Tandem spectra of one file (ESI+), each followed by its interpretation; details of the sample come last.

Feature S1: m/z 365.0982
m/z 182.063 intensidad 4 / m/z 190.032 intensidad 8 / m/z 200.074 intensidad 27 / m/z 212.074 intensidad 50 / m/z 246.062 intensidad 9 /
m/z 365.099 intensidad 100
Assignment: Ion formula probably C17H21N2O3S2+.
Assigned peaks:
- 365.099: precursor
- 246.062: C10H16NO2S2+
- 212.074: C10H14NO2S+
- 200.074: C9H14NO2S+
- 190.032: C10H8NOS+
- 182.063: C9H12NOS+

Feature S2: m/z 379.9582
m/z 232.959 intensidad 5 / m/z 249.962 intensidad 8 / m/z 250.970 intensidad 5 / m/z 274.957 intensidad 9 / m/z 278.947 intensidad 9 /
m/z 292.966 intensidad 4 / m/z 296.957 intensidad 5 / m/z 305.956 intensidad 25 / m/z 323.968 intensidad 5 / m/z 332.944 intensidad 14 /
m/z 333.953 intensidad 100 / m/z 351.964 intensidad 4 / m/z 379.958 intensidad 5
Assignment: Likely inorganic or metal-containing ion.

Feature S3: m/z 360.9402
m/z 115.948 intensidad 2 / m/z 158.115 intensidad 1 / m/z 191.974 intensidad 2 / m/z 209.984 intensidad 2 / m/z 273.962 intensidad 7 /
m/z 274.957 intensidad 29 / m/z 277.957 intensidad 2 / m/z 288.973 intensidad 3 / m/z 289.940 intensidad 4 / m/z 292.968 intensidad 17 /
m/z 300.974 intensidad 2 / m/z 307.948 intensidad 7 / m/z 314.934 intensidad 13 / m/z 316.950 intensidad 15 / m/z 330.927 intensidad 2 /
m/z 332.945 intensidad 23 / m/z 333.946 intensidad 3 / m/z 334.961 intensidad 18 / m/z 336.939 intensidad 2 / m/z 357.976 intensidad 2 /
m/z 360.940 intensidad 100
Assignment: Likely inorganic or metal-containing ion.

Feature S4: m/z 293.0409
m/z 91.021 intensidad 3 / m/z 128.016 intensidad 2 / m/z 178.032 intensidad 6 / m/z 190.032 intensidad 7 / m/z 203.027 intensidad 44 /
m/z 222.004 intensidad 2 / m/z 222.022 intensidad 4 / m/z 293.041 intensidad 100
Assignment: Ion formula probably C13H13N2O2S2+. Another ion of the same compound would help confirm this.
Assigned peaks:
- 293.041: precursor
- 222.004: C10H8NOS2+ (C3H5NO lost)
- 203.027: C10H7N2OS+ (C3H6OS lost)
- 190.032: C10H8NOS+
- 178.032: C9H8NOS+
- 128.016: C5H6NOS+
- 91.021: C3H7OS+

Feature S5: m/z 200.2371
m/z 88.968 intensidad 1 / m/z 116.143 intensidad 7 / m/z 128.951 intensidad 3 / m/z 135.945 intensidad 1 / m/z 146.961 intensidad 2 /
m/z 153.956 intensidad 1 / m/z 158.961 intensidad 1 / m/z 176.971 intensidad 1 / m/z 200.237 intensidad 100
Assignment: Ion formula probably C13H30N+. The call may need more than this one scan.
Assigned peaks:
- 200.237: precursor
- 116.143: C7H18N+ (C6H12 lost)

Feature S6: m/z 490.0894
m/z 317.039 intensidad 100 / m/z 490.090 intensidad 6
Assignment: C20H25N3NaO4S3+; most likely C20H25N3O4S3 as [M+Na]+. No structure assigned. Likely class: Carboxylic acids and derivatives. Another ion of the same compound would help confirm this.
Assigned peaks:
- 490.090: precursor
- 317.039: C13H14N2NaO2S2+

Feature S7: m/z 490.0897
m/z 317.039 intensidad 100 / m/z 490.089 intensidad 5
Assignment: C20H25N3NaO4S3+; most likely C20H25N3O4S3 as [M+Na]+. No structure assigned. Likely class: Carboxylic acids and derivatives. Another ion of the same compound would help confirm this.
Assigned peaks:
- 490.089: precursor
- 317.039: C13H14N2NaO2S2+

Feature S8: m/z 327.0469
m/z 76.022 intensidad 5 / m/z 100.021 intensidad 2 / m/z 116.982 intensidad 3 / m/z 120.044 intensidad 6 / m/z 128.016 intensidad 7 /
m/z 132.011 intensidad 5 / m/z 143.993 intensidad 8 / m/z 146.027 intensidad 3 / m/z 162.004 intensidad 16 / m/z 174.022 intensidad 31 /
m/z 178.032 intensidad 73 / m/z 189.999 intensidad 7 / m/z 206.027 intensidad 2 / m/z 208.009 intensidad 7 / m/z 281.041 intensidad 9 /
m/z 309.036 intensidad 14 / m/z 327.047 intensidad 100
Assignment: Tentatively O=C(NC(CS)C(=O)O)C1CSC(c2ccccc2O)=N1 or a related isomer (C13H14N2O4S2, [M+H]+). Likely class: Carboxylic acids and derivatives.
Structure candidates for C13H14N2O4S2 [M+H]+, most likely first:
- 0.37 O=C(NC(CS)C(=O)O)C1CSC(c2ccccc2O)=N1
- 0.63 other
Assigned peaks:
- 327.047: precursor
- 309.036: C13H13N2O3S2+ (H2O lost)
- 281.041: C12H13N2O2S2+ (CH2O2 lost)
- 208.009: C6H10NO3S2+
- 189.999: C6H8NO2S2+
- 178.032: C9H8NOS+
- 174.022: C6H8NO3S+
- 162.004: C5H8NOS2+
- 143.993: C5H6NS2+
- 132.011: C4H6NO2S+
- 128.016: C5H6NOS+
- 120.044: C7H6NO+
- 76.022: C2H6NS+

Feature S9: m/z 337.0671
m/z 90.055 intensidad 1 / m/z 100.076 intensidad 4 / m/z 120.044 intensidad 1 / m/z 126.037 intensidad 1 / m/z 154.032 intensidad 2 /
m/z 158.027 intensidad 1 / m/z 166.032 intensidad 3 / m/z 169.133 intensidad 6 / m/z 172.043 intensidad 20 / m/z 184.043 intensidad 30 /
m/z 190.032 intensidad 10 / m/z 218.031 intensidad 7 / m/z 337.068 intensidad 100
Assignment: Tentatively O=C1CC(O)C2CSC(C3CSC(c4ccccc4O)=N3)N12 (C15H16N2O3S2, [M+H]+).
Structure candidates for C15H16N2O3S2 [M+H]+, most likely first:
- 0.55 O=C1CC(O)C2CSC(C3CSC(c4ccccc4O)=N3)N12
- 0.45 other
Assigned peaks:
- 337.068: precursor
- 218.031: C8H12NO2S2+
- 190.032: C10H8NOS+
- 184.043: C8H10NO2S+
- 172.043: C7H10NO2S+
- 166.032: C8H8NOS+
- 158.027: C6H8NO2S+
- 154.032: C7H8NOS+
- 100.076: C5H10NO+
- 90.055: C3H8NO2+

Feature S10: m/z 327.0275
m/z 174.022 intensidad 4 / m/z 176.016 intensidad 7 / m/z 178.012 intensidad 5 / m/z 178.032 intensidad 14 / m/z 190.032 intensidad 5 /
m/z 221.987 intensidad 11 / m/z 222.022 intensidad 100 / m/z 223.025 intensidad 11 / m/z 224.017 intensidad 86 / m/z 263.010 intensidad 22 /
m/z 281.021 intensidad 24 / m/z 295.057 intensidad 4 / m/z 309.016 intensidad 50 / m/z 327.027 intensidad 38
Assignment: Neutral losses: H2O to 309.016, CH2O2 to 281.021, CH2O2 + H2O to 263.010. Formula candidates: C13H12FN2O3S2+ (score 0.42, explains 90%).

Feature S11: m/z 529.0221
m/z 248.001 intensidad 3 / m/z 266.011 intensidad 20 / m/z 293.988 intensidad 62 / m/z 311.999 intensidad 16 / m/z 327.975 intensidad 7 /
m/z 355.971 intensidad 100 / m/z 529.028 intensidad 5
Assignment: Formula candidates: C19H17N2O12S2+ (score 0.22, explains 100%).

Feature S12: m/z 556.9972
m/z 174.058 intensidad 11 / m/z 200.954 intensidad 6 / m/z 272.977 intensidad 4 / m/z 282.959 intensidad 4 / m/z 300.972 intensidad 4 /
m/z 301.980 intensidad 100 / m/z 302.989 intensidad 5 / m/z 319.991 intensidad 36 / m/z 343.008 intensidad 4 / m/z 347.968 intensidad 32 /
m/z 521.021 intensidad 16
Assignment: Likely inorganic or metal-containing ion.

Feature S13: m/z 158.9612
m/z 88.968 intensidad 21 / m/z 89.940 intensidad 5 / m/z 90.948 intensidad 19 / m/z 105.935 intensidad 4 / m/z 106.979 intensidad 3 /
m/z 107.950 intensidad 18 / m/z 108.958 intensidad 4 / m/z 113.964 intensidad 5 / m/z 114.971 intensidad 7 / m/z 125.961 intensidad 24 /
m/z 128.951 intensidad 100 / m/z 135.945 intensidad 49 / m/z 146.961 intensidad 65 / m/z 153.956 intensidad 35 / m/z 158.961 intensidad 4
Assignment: Likely inorganic or metal-containing ion.

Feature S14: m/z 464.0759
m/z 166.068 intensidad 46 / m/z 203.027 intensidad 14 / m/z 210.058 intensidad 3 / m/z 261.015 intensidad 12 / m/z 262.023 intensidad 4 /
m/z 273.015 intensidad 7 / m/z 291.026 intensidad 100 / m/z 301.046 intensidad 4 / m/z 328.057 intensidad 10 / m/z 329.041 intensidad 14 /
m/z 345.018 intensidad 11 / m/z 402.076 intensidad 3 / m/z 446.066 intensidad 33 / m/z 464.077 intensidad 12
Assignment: C20H22N3O4S3+; most likely C20H21N3O4S3 as [M+H]+. No structure assigned.
Structure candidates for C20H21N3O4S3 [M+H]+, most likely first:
- 0.15 CC(C1=NC(C)(C(=O)O)CS1)C(O)C1CSC(c2csc(-c3ccccc3O)n2)=N1 (in silico)
- 0.85 other
Assigned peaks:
- 464.077: precursor
- 446.066: C20H20N3O3S3+ (H2O lost)
- 345.018: C16H13N2OS3+
- 329.041: C16H13N2O2S2+
- 328.057: C16H14N3OS2+
- 291.026: C13H11N2O2S2+
- 273.015: C13H9N2OS2+
- 261.015: C12H9N2OS2+
- 203.027: C10H7N2OS+
- 166.068: C9H12NS+

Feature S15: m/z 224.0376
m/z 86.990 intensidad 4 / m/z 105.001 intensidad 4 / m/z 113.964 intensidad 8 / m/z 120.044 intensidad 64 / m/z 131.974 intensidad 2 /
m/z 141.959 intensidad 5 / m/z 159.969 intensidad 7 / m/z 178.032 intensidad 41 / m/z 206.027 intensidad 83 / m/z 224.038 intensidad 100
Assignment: Tentatively Dihydroaeruginoic acid, O=C(O)C1CSC(c2ccccc2O)=N1 (C10H9NO3S, [M+H]+).
Structure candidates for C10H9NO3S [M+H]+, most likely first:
- 0.64 Dihydroaeruginoic acid, O=C(O)C1CSC(c2ccccc2O)=N1
- 0.36 other
Assigned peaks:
- 224.038: precursor
- 206.027: C10H8NO2S+ (H2O lost)
- 178.032: C9H8NOS+ (CH2O2 lost)
- 141.959: C4NO3S+ (C6H10 lost)
- 120.044: C7H6NO+
- 113.964: C3NO2S+
- 105.001: C3H5O2S+
- 86.990: C3H3OS+

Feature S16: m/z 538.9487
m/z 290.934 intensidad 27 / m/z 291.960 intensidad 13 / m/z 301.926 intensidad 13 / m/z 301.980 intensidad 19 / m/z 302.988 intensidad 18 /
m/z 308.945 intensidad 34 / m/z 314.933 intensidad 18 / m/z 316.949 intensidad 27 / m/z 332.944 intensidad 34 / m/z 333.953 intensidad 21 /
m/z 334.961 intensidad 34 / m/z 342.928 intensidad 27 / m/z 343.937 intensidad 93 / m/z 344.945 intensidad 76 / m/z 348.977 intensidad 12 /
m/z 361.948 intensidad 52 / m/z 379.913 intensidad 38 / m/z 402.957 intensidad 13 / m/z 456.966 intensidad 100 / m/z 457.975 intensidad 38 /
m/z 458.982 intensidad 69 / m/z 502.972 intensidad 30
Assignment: Likely inorganic or metal-containing ion.

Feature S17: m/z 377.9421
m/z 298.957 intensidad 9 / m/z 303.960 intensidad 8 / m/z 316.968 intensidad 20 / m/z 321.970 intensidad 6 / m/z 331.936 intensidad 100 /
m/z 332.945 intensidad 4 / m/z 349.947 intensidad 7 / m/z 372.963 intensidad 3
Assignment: Likely inorganic or metal-containing ion.

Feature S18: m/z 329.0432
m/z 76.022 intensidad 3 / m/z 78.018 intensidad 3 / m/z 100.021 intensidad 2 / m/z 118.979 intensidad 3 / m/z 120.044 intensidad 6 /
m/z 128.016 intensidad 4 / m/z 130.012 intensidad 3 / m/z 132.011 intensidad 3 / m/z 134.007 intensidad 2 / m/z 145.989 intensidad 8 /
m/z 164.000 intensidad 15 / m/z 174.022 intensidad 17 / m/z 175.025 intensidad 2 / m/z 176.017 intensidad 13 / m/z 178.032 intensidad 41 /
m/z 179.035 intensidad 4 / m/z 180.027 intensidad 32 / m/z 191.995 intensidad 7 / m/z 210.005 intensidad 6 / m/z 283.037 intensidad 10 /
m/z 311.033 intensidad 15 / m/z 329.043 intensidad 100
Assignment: Neutral losses: H2O to 311.033, CH2O2 to 283.037.

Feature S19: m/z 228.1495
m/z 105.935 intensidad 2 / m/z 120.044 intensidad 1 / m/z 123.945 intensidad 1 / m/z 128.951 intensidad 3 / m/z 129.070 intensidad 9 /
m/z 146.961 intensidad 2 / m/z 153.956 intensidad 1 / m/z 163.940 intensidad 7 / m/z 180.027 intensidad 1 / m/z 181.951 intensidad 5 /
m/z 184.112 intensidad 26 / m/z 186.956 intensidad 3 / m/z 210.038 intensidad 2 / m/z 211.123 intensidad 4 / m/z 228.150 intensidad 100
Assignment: Ion formula probably C14H18N3+.
Structure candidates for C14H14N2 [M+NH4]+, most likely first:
- 0.23 CC(C#N)C1CCC(C#N)c2ccccc21
- 0.77 other
Assigned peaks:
- 228.150: precursor
- 211.123: C14H15N2+ (NH3 lost)
- 184.112: C13H14N+ (CH4N2 lost)
- 129.070: C10H9+ (C4H9N3 lost)

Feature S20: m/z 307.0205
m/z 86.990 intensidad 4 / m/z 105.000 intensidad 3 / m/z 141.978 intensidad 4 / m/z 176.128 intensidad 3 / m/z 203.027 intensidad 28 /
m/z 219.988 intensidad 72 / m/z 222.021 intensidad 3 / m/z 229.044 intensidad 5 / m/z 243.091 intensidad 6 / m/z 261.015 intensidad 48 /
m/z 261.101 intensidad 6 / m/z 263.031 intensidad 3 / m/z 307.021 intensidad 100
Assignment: Tentatively O=C(O)C1CSC(c2csc(-c3ccccc3O)n2)=N1 (C13H10N2O3S2, [M+H]+). Likely class: Carboxylic acids and derivatives.
Structure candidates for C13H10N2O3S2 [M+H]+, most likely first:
- 0.54 O=C(O)C1CSC(c2csc(-c3ccccc3O)n2)=N1
- 0.06 C=COc1ccc2nc(C3=NC(C(=O)O)CS3)sc2c1
- 0.03 O=C(O)C1CSC(C=Cc2nc3ccc(O)cc3s2)=N1
- 0.37 other
Assigned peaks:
- 307.021: precursor
- 263.031: C12H11N2OS2+ (CO2 lost)
- 261.015: C12H9N2OS2+ (CH2O2 lost)
- 229.044: C12H9N2OS+ (CH2O2S lost)
- 222.021: C10H8NO3S+ (C3H3NS lost)
- 219.988: C10H6NOS2+ (C3H5NO2 lost)
- 203.027: C10H7N2OS+
- 141.978: C5H4NS2+
- 86.990: C3H3OS+

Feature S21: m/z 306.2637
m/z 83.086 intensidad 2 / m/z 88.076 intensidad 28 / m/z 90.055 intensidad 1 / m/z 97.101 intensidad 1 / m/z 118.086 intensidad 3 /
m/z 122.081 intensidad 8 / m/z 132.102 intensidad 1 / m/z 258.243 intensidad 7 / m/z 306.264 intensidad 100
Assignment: C16H36NO4+; most likely C16H35NO4 as [M+H]+. No structure assigned.
Structure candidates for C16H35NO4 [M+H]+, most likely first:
- 0.35 2-hydroxy-N,N-bis(2-hydroxyethyl)dodecan-1-amine oxide, CCCCCCCCCCC(O)C[N+]([O-])(CCO)CCO
- 0.65 other
Assigned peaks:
- 306.264: precursor
- 258.243: C15H32NO2+ (CH4O2 lost)
- 122.081: C4H12NO3+
- 118.086: C5H12NO2+
- 88.076: C4H10NO+
- 83.086: C6H11+

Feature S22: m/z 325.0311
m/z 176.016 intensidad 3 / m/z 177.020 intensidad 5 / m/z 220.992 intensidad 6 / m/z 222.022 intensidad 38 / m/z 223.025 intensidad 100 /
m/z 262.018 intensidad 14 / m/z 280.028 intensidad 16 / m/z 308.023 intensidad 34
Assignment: Ion formula probably C13H13N2O4S2+. Another ion of the same compound would help confirm this.
Assigned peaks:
- 262.018: C12H8NO4S+ (CH5NS lost)
- 223.025: C11H11OS2+
- 222.022: C10H8NO3S+
